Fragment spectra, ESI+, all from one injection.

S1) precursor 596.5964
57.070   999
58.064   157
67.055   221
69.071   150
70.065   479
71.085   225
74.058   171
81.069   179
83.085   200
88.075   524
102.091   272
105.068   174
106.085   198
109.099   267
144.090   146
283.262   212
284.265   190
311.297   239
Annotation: Best ion formula, uncertain: C38H78NO3+. This scan alone may not settle the call. RT = 1027 s.
Ranked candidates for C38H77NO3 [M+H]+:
pentatriacontan-18-yl N-(2-hydroxyethyl)carbamate, CCCCCCCCCCCCCCCCCC(CCCCCCCCCCCCCCCCC)OC(=O)NCCO: 0.07
2-[2-hydroxyethyl(octadecyl)amino]ethyl hexadecanoate, CCCCCCCCCCCCCCCCCCN(CCO)CCOC(=O)CCCCCCCCCCCCCCC: 0.03
none of these: 0.90

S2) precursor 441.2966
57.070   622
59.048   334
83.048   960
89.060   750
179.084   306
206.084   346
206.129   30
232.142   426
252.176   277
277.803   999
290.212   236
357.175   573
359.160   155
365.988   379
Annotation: Composition C26H42NaO4+; not identified further. This scan alone may not settle the call. RT = 1033 s

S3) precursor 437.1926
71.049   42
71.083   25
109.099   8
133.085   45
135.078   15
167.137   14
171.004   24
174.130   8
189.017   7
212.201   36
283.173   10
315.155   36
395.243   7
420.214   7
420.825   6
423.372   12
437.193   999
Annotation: Best ion formula, uncertain: C24H30NaO6+. This scan alone may not settle the call. RT = 1029 s

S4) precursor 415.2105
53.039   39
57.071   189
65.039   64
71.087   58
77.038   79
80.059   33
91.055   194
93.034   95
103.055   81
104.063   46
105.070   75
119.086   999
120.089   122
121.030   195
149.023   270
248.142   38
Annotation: Assigned ions: 149.023 C8H5O3+, 119.086 C9H11+. Best ion formula, uncertain: C24H31O6+. RT = 1043 s.
Ranked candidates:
Schizandrin, COc1cc2c(c(OC)c1OC)-c1c(cc(OC)c(OC)c1OC)CC(C)(O)C(C)C2 as [M+H-H2O]+: 0.32
CCc1ccc(C2OC3COC(c4ccc(CC)cc4)OC3C(C(O)CO)O2)cc1 as [M+H]+: 0.16
none of these: 0.52

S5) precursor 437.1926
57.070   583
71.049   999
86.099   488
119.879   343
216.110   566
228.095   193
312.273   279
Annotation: Best ion formula, uncertain: C24H30NaO6+. This scan alone may not settle the call. RT = 1031 s

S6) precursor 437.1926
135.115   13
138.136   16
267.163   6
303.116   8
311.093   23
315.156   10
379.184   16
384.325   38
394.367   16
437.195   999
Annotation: Best ion formula, uncertain: C24H30NaO6+. This scan alone may not settle the call. RT = 1040 s

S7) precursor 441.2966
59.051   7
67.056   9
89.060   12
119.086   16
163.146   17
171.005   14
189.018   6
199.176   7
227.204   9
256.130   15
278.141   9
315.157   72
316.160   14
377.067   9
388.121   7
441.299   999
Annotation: Main product ions: 315.157 C17H24NaO4+, 119.086 C9H11+. Likely formula C26H42O4 ([M+Na]+, ion C26H42NaO4+). Class: Benzene and substituted derivatives. RT = 1034 s.
Ranked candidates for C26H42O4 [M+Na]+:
Diisononyl phthalate, CC(C)CCCCCCOC(=O)c1ccccc1C(=O)OCCCCCCC(C)C: 0.30
Bis(3,5,5-trimethylhexyl) phthalate, CC(CCOC(=O)c1ccccc1C(=O)OCCC(C)CC(C)(C)C)CC(C)(C)C: 0.05
CCCCC(CC)CCOC(=O)c1ccccc1C(=O)OCC(C)CCC(C)CC: 0.05
CCC(C)CCCCCOC(=O)c1ccccc1C(=O)OCC(C)CCC(C)CC: 0.03
2-O-(6-methyloctyl) 1-O-nonyl benzene-1,2-dicarboxylate, CCCCCCCCCOC(=O)c1ccccc1C(=O)OCCCCCC(C)CC: 0.03
none of these: 0.54

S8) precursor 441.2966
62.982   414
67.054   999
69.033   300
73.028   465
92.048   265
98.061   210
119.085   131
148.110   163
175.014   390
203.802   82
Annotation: Best ion formula, uncertain: C26H42NaO4+. Class: Benzene and substituted derivatives. This scan alone may not settle the call. RT = 1040 s.
Ranked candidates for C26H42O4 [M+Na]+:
Diisononyl phthalate, CC(C)CCCCCCOC(=O)c1ccccc1C(=O)OCCCCCCC(C)C: 0.19
none of these: 0.81

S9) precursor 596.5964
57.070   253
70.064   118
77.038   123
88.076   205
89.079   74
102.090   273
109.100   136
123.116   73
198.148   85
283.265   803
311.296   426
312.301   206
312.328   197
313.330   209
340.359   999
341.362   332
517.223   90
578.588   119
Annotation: Neutral losses: H2O to 578.588. Fragment formulas: 340.359 C22H46NO+, 312.328 C20H42NO+, 311.296 C20H39O2+, 283.265 C18H35O2+, 88.076 C4H10NO+, 57.070 C4H9+. Best ion formula, uncertain: C38H78NO3+. RT = 1037 s

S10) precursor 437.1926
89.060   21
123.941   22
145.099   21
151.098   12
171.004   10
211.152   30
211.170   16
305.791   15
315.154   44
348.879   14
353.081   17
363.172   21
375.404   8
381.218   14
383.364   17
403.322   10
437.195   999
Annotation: Best ion formula, uncertain: C24H30NaO6+. This scan alone may not settle the call. RT = 1042 s

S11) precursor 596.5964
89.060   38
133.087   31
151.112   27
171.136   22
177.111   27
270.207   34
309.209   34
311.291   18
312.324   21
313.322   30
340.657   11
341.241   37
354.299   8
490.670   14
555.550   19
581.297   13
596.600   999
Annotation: Best ion formula, uncertain: C38H78NO3+. RT = 1037 s

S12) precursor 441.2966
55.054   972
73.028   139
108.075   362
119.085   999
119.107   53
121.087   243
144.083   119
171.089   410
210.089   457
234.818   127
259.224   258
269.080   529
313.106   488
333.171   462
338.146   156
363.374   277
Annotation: Best ion formula, uncertain: C26H42NaO4+. This scan alone may not settle the call. RT = 1029 s

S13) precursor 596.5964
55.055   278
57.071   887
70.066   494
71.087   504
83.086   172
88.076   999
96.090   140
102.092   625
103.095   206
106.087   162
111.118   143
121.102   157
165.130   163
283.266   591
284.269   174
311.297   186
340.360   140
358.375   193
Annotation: Best ion formula, uncertain: C38H78NO3+. This scan alone may not settle the call. RT = 1028 s

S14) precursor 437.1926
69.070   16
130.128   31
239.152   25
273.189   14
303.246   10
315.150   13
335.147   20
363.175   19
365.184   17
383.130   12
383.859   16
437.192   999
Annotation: Best ion formula, uncertain: C24H30NaO6+. This scan alone may not settle the call. RT = 1033 s

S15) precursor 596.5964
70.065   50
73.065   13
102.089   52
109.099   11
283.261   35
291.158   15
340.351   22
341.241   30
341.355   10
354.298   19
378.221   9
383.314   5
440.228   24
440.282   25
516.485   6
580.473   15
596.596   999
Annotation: Composition C38H78NO3+; not identified further. This scan alone may not settle the call. RT = 1027 s

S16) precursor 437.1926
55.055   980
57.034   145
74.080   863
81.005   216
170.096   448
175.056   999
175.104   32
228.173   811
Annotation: Best ion formula, uncertain: C24H30NaO6+. This scan alone may not settle the call. RT = 1042 s

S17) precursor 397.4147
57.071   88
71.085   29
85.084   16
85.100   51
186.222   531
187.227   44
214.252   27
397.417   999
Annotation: Likely formula C25H52N2O ([M+H]+, ion C25H53N2O+). This scan alone may not settle the call. RT = 1042 s.
Ranked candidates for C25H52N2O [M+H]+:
1,3-didodecylurea, CCCCCCCCCCCCNC(=O)NCCCCCCCCCCCC: 0.15
none of these: 0.85

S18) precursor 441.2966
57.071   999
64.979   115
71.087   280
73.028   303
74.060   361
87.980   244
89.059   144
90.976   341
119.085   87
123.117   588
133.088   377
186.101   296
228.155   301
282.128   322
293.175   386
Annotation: Best ion formula, uncertain: C26H42NaO4+. This scan alone may not settle the call. Some main peaks are unassigned, so the spectrum may be mixed. RT = 1044 s

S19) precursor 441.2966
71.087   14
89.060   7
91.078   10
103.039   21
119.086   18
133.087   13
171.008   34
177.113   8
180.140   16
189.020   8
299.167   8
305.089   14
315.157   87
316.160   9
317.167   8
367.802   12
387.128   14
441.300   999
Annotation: Fragment formulas: 315.157 C17H24NaO4+, 119.086 C9H11+, 103.039 C4H7O3+. Likely formula C26H42O4 ([M+Na]+, ion C26H42NaO4+). RT = 1038 s

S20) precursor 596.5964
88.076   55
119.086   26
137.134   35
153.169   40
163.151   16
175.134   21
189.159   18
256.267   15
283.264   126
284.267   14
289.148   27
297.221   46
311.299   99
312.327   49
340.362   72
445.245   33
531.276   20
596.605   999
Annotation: By mass alone: 119.086 C9H11+, 88.076 C4H10NO+. RT = 1028 s

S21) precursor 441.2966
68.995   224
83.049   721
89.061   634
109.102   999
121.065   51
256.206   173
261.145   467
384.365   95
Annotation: Likely formula C26H42O4 ([M+Na]+, ion C26H42NaO4+). Class: Benzene and substituted derivatives. This scan alone may not settle the call. RT = 1031 s.
Ranked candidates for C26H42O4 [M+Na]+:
Diisononyl phthalate, CC(C)CCCCCCOC(=O)c1ccccc1C(=O)OCCCCCCC(C)C: 0.24
Bis(3,5,5-trimethylhexyl) phthalate, CC(CCOC(=O)c1ccccc1C(=O)OCCC(C)CC(C)(C)C)CC(C)(C)C: 0.04
CCCCC(CC)CCOC(=O)c1ccccc1C(=O)OCC(C)CCC(C)CC: 0.04
CCC(C)CCCCCOC(=O)c1ccccc1C(=O)OCC(C)CCC(C)CC: 0.03
2-O-(6-methyloctyl) 1-O-nonyl benzene-1,2-dicarboxylate, CCCCCCCCCOC(=O)c1ccccc1C(=O)OCCCCCC(C)CC: 0.03
none of these: 0.62

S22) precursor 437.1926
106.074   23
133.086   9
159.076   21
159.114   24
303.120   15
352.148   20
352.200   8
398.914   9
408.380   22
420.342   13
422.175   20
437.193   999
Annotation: Best ion formula, uncertain: C24H30NaO6+. This scan alone may not settle the call. RT = 1026 s

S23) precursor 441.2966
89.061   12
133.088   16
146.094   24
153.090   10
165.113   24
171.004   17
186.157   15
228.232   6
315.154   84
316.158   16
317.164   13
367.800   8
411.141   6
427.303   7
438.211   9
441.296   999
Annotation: Composition C26H42NaO4+; not identified further. This scan alone may not settle the call. RT = 1033 s

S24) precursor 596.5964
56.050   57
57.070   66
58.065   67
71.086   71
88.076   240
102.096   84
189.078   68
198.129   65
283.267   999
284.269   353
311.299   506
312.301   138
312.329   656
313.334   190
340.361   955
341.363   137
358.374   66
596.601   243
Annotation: Composition C38H78NO3+; not identified further. This scan alone may not settle the call. RT = 1028 s

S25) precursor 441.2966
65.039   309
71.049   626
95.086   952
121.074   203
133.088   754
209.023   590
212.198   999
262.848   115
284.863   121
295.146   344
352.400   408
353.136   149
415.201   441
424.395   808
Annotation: Composition C26H42NaO4+; not identified further. This scan alone may not settle the call. Some main peaks are unassigned, so the spectrum may be mixed. RT = 1038 s

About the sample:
Species: Tolypocladium inflatum
Instrument: 6545 Q-TOF LC/MS
Preparation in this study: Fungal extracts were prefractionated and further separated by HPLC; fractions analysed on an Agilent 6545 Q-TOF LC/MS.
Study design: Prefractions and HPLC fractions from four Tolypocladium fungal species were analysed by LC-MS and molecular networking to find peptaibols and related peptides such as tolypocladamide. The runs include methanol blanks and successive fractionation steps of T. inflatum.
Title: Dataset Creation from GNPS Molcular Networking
